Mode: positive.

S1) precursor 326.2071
LARGE, > 30 %: 213.1233 [C10H17N2O3+ loss of C6H11NO]; 116.0705 [C5H10NO2+]; 86.0958 [C5H12N+] | MEDIUM, 10–30 %: 130.0623; 195.0889 [C10H13NO3+•]; 183.1498 [C10H19N2O+ loss of C6H9NO3] | SMALL, ≤ 10 %: 120.0825; 110.0715 [C5H8N3+]; 98.0609 [C5H8NO+]; 84.0453 [C4H6NO+]; 324.1397; 297.1149; 214.1297; 122.0721 [C6H8N3+]; 159.0949; 211.1421; 215.1307; 167.0903; 129.1016 [C6H13N2O+ loss of C10H15NO3]; 111.0769; 123.0538; 130.0847; 205.9610; 231.1204; 181.0958; 178.0641; 227.0681; 177.1068
Result: [M+H]+ of C16H27N3O4; a weak lead is Ile-Pro-Pro, CCC(C)C(N)C(=O)N1CCCC1C(=O)N1CCCC1C(=O)O or something close to it. Class: Polypeptides. tR 2.2 min.
Possible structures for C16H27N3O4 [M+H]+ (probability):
- Leu-Pro-Pro, CC(C)CC(N)C(=O)N1CCCC1C(=O)N1CCCC1C(=O)O (0.30)
- Ile-Pro-Pro, CCC(C)C(N)C(=O)N1CCCC1C(=O)N1CCCC1C(=O)O (0.30)
- something else (0.40)

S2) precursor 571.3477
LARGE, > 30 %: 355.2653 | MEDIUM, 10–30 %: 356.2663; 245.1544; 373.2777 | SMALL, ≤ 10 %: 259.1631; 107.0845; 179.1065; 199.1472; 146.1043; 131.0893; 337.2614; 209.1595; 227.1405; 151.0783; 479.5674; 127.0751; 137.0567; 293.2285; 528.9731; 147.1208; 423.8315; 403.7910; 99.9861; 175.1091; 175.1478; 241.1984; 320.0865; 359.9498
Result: Composition C30H51O10+; not identified further. A better scan would help confirm this. Much of the strong signal is not assigned to this ion. tR 4.2 min.

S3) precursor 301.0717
LARGE, > 30 %: 153.0178 [C7H5O4+ loss of C9H8O2]; 177.0545 [C10H9O3+ loss of C6H4O3] | MEDIUM, 10–30 %: 301.0702 [C16H13O6+ (precursor)]; 145.0284 [C9H5O2+ loss of C7H8O4]; 178.0535; 151.0404; 286.0569; 207.0586; 132.1026; 276.8789; 209.0830; 98.9867 | SMALL, ≤ 10 %: 153.0628; 164.9496; 131.0777; 179.0372; 246.9369; 136.0729; 263.8949; 183.0557; 256.0901; 144.9989; 149.0587 [C9H9O2+ loss of C7H4O4]; 174.9433; 258.0442; 250.9244; 253.0125; 175.0734
Result: Ion formula probably C16H13O6+. tR 4.0 min.

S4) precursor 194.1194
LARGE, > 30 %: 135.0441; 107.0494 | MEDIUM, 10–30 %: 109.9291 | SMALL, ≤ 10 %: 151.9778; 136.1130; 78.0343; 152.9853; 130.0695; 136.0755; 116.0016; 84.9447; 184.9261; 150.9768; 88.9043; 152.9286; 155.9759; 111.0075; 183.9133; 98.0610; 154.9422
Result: Low-mass fragments fit 107.0494 C7H7O+, 78.0343 C5H4N+. No confident formula. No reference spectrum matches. tR 3.7 min.

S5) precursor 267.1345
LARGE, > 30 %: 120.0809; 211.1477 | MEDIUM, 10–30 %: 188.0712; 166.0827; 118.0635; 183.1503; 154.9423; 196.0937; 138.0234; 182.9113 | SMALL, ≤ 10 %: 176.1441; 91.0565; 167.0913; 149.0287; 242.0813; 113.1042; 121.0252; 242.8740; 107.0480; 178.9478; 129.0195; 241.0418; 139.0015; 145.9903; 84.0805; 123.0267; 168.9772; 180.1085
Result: Ion formula probably C13H19N2O4+. tR 2.1 min.

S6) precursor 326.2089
LARGE, > 30 %: 213.1230 [C10H17N2O3+ loss of C6H11NO]; 116.0703 [C5H10NO2+] | MEDIUM, 10–30 %: 86.0958 [C5H12N+]; 110.0703 [C5H8N3+]; 183.1516; 195.0851 | SMALL, ≤ 10 %: 324.1526; 130.0638; 84.0796; 120.0822; 214.1267; 140.0694; 176.0334 [C9H6NO3+ loss of C7H22N2O]; 245.0542; 112.0522; 239.0686; 170.0594 [C11H8NO+ loss of C5H20N2O3]; 209.0895; 166.0898; 113.0731; 152.0339 [C7H6NO3+ loss of C9H22N2O]; 182.0259; 150.0674; 155.1614; 98.0571; 165.0818; 225.1618; 269.0957
Result: Likely formula C16H27N3O4 ([M+H]+, ion C16H28N3O4+). A better scan would help confirm this. tR 2.2 min.
Possible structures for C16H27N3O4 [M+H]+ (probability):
- Ile-Pro-Pro, CCC(C)C(N)C(=O)N1CCCC1C(=O)N1CCCC1C(=O)O (0.31)
- Leu-Pro-Pro, CC(C)CC(N)C(=O)N1CCCC1C(=O)N1CCCC1C(=O)O (0.26)
- something else (0.43)

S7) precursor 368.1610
LARGE, > 30 %: 159.0918 [C10H11N2+]; 144.0811 [C10H10N+]; 132.0810 [C9H10N+] | MEDIUM, 10–30 %: 130.0649 [C9H8N+]; 170.0607 [C11H8NO+ loss of C9H14N2O3]; 162.0549 [C9H8NO2+]; 160.0953 | SMALL, ≤ 10 %: 136.0756 [C8H10NO+]; 351.1340 [C20H19N2O4+ loss of NH3]; 142.0644 [C10H8N+]; 145.0841; 160.0752 [C10H10NO+]; 178.0869; 118.0660; 133.0832; 171.0638; 84.0432
Result: [M+H]+ of C20H21N3O4; probably Tryptophyltyrosine, NC(Cc1c[nH]c2ccccc12)C(=O)NC(Cc1ccc(O)cc1)C(=O)O or a near isomer. tR 2.5 min.
Possible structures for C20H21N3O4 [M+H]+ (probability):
- Tryptophyltyrosine, NC(Cc1c[nH]c2ccccc12)C(=O)NC(Cc1ccc(O)cc1)C(=O)O (0.70)
- YW dipeptide, NC(Cc1ccc(O)cc1)C(=O)NC(Cc1c[nH]c2ccccc12)C(=O)O (0.04)
- something else (0.26)

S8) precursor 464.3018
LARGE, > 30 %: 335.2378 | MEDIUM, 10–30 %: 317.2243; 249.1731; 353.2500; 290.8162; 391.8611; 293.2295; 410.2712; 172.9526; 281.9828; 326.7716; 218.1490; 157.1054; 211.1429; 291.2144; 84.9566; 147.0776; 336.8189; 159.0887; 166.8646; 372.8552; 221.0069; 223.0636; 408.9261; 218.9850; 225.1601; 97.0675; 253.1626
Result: Ion formula probably C26H42NO6+. tR 3.9 min.

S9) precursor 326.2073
LARGE, > 30 %: 213.1234 [C10H17N2O3+ loss of C6H11NO] | MEDIUM, 10–30 %: 116.0713 [C5H10NO2+]; 110.0745; 130.0678; 214.1273; 122.0729 [C8H10O+•]; 195.0882 [C10H13NO3+•] | SMALL, ≤ 10 %: 120.0781; 224.1166; 196.1027; 227.0705; 164.0518; 112.0515; 127.0571; 158.0910; 242.0820; 266.1563; 242.1505 [C11H20N3O3+ loss of C5H8O]; 214.0578; 130.0458; 168.1006; 186.1204; 141.1029 [C7H13N2O+ loss of C9H15NO3]; 187.1255; 205.9266; 291.9806; 86.0926; 96.0427
Result: Ion formula probably C16H28N3O4+. tR 2.2 min.
Possible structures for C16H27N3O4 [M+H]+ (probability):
- Ile-Pro-Pro, CCC(C)C(N)C(=O)N1CCCC1C(=O)N1CCCC1C(=O)O (0.27)
- Leu-Pro-Pro, CC(C)CC(N)C(=O)N1CCCC1C(=O)N1CCCC1C(=O)O (0.10)
- something else (0.63)

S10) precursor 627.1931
LARGE, > 30 %: 303.0857 [C16H15O6+] | MEDIUM, 10–30 %: 624.0380; 177.0562; 304.0915; 153.0193; 195.0302 | SMALL, ≤ 10 %: 85.0298; 625.0327; 179.0376; 305.0934; 116.0720; 285.0776; 217.0887; 120.0808; 541.0221; 289.9545; 251.1519; 281.8871; 292.9260; 163.0587; 97.0305; 129.1007; 301.0708; 155.1250; 261.0418; 480.9799; 244.1351; 139.0835
Result: Likely formula C28H34O16 ([M+H]+, ion C28H35O16+). tR 2.9 min.

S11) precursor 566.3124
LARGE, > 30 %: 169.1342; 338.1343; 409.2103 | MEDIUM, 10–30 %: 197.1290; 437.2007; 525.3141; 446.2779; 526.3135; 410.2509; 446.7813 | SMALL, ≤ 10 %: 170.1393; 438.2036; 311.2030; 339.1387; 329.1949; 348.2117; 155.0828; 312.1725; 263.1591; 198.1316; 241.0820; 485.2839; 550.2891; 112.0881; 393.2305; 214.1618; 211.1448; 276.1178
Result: Low-mass fragments fit 169.1342 C9H17N2O+. No confident formula. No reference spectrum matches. tR 2.6 min.

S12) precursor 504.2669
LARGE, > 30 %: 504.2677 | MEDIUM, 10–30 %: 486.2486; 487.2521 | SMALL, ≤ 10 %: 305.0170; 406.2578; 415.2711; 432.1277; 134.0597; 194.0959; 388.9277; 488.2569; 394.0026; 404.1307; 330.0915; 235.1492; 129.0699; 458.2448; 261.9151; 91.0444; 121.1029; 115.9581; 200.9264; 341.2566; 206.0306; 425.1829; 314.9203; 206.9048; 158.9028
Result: Low-mass fragments fit 129.0699 C10H9+. No confident formula. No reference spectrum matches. tR 4.3 min.

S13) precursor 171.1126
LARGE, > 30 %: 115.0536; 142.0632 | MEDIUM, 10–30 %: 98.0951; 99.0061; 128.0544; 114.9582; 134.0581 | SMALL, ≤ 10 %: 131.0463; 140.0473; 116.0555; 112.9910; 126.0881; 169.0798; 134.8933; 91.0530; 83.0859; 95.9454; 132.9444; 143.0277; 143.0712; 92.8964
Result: Ion formula probably C8H15N2O2+. Much of the strong signal is not assigned to this ion. tR 2.1 min.

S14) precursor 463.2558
LARGE, > 30 %: 207.1135 [C11H15N2O2+]; 86.0976; 120.0819 | MEDIUM, 10–30 %: 110.0712 [C5H8N3+]; 116.0712 [C5H10NO2+]; 84.0443 [C4H6NO+]; 235.1080 [C12H15N2O3+]; 169.1338 [C9H17N2O+]; 251.1499 | SMALL, ≤ 10 %: 309.0979; 208.1199; 267.1090 [C11H15N4O4+ loss of C12H20O2]; 244.0923 [C9H14N3O5+]; 151.0386 [C8H7O3+]; 162.0917 [C10H12NO+]; 229.1582 [C16H21O+]; 181.1003 [C14H13+]; 343.0802; 317.1457 [C12H21N4O6+ loss of C11H14]; 448.2425; 205.0863 [C12H13O3+]; 328.0626; 321.0611; 142.0814; 159.1161 [C12H15+]; 253.1249; 341.0622; 153.0643
Result: Ion formula probably C23H35N4O6+. tR 2.7 min.

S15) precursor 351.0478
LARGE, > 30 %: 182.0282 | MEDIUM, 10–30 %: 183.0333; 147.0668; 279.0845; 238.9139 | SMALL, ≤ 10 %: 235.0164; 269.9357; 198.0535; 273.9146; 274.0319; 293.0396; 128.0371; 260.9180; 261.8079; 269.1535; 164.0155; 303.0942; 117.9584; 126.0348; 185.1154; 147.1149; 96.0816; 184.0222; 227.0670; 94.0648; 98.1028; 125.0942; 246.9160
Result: Low-mass fragments fit 96.0816 C6H10N+, 94.0648 C6H8N+. No confident formula. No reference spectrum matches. tR 3.6 min.

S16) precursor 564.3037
LARGE, > 30 %: 86.0957 [C5H12N+]; 120.0803 [C8H10N+]; 320.1228 [C15H18N3O5+]; 405.2150 | MEDIUM, 10–30 %: 188.1423 [C13H18N+]; 258.1432; 145.0620; 143.1198; 331.1685; 303.0936 [C10H15N4O7+]; 433.2076 [C21H29N4O6+ loss of C6H13NO2]; 263.1050; 240.1306 [C6H18N5O5+]; 417.2326 [C18H33N4O7+ loss of C9H9NO]; 388.2110 [C22H30NO5+ loss of C5H12N4O3]; 171.1107; 321.1261; 387.2009; 217.0992; 285.1561 [C12H21N4O4+]; 213.0510 [C8H9N2O5+]; 337.1870; 292.1337 [C19H18NO2+]; 319.0999 [C11H17N3O8+•]; 171.0780 | SMALL, ≤ 10 %: 112.0879; 249.1285 [C18H17O+]; 161.0618
Result: Ion formula probably C27H42N5O8+. tR 2.8 min.
Possible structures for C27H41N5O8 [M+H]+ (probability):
- CCC(C)C(NC(=O)C(Cc1ccccc1)NC(=O)C(CC(C)C)NC(=O)CN)C(=O)NC(CC(=O)O)C(=O)O (0.08)
- CC(C)CC(NC(=O)CN)C(=O)NC(Cc1ccccc1)C(=O)NC(CC(C)C)C(=O)NC(CC(=O)O)C(=O)O (in silico) (0.03)
- something else (0.89)

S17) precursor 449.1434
LARGE, > 30 %: 287.0930 [C16H15O5+ loss of C6H10O5]; 161.0598 [C10H9O2+]; 153.0181 [C7H5O4+] | MEDIUM, 10–30 %: 288.0931; 447.2734; 171.0282 [C7H7O5+] | SMALL, ≤ 10 %: 137.0536; 291.0105; 259.1365; 133.0713; 162.0655; 154.0234; 323.8916; 362.0541; 399.1781; 406.7326; 232.9604; 339.1133; 181.9732; 301.7946; 361.9813; 170.0237; 260.0969; 135.0811; 368.0247; 187.0312; 341.2336; 289.1032
Result: [M+H]+ of C22H24O10; a weak lead is Isosakuranin, COc1ccc(C2CC(=O)c3c(O)cc(OC4OC(CO)C(O)C(O)C4O)cc3O2)cc1 or something close to it. A better scan would help confirm this. tR 3.6 min.
Possible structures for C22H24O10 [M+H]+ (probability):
- Isosakuranin, COc1ccc(C2CC(=O)c3c(O)cc(OC4OC(CO)C(O)C(O)C4O)cc3O2)cc1 (0.19)
- something else (0.81)

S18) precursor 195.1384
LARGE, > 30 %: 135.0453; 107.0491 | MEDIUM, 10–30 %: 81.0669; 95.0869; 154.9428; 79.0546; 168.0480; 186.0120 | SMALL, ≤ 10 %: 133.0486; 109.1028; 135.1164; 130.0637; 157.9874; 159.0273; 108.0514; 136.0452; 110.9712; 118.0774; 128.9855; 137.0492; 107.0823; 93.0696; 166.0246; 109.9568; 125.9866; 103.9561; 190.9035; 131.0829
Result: Ion formula probably C12H19O2+. Much of the strong signal is not assigned to this ion. tR 4.1 min.

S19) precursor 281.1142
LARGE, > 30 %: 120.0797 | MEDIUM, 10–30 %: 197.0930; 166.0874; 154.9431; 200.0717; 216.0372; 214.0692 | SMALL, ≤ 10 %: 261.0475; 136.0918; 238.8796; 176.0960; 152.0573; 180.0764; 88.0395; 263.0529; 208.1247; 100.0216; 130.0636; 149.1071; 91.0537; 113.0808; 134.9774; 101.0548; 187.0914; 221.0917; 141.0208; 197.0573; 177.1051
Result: Ion formula probably C13H17N2O5+. tR 2.1 min.

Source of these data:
Source given for the study: multiple bacteria species
MS platform: maXis
Preparation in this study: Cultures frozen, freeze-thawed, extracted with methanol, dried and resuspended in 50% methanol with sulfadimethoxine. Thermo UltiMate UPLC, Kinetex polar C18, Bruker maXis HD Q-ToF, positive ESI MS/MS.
Time: 72 h anaerobic incubation
Medium: fecal culture medium with bile salts
Strain: Bacteroides sp. 9_1_42FAA
Method: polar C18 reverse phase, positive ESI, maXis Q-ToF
Material: bacterial culture
Extract: methanol
Data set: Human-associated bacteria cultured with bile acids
